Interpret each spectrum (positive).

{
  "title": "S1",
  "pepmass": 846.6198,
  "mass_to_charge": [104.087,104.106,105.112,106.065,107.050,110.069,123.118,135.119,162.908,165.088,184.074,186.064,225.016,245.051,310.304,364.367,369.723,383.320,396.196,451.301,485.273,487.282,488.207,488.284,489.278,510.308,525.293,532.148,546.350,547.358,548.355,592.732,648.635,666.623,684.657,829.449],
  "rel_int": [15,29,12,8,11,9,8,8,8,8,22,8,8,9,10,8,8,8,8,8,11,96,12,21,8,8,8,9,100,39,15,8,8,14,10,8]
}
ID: Tentative composition C46H89NO10P+. Confidence 0.54. tR 4.6 min.

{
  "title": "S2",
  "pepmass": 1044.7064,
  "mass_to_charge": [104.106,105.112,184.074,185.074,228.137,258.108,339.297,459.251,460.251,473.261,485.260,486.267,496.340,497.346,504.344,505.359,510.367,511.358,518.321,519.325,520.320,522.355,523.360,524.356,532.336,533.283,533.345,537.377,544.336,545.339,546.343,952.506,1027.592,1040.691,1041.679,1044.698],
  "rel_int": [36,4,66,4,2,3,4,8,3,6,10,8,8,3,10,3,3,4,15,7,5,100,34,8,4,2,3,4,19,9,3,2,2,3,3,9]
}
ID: Tentative composition C52H105N2O14P2+. The selected precursor is its M+1 isotope peak. tR 3.9 min.

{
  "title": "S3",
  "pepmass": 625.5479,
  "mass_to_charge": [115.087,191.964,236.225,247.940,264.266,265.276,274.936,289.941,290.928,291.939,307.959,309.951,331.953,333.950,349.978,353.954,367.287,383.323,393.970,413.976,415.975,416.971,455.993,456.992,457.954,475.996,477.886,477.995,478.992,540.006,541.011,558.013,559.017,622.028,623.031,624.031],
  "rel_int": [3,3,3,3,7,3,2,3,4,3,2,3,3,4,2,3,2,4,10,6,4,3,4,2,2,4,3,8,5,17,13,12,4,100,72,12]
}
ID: Composition C37H73N2O5+; not identified further. Much of the strong signal is not assigned to this ion. tR 5.9 min.

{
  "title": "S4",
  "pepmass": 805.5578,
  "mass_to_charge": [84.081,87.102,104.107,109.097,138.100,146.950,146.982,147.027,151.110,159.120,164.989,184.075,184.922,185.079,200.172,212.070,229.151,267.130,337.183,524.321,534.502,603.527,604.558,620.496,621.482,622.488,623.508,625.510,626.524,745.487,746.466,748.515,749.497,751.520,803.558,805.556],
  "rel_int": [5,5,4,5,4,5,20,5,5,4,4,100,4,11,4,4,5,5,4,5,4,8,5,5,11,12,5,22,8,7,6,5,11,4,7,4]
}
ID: Neutral losses: C4H8 to 749.497. A weak lead: PC 38:7, C46H78NO8P, [M+H]+. The selected precursor is its M+1 isotope peak. Confidence 0.68. tR 6.9 min.

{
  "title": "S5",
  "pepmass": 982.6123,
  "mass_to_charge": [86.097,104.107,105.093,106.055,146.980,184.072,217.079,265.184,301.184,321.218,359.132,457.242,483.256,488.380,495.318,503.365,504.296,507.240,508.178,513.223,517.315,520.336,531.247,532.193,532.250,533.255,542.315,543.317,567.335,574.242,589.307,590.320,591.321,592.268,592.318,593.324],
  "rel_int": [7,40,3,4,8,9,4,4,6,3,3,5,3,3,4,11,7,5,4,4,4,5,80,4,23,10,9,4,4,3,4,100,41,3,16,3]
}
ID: Low-mass fragments fit 104.107 C5H14NO+, 86.097 C5H12N+. tR 3.4 min.

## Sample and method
Organism: Mus musculus
Acquired on: impact
Study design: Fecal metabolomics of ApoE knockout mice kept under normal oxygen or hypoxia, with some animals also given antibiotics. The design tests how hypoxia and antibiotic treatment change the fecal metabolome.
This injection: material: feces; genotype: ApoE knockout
Study: ApoE-Knockout Mice Hypoxia Antibiotics
Accession: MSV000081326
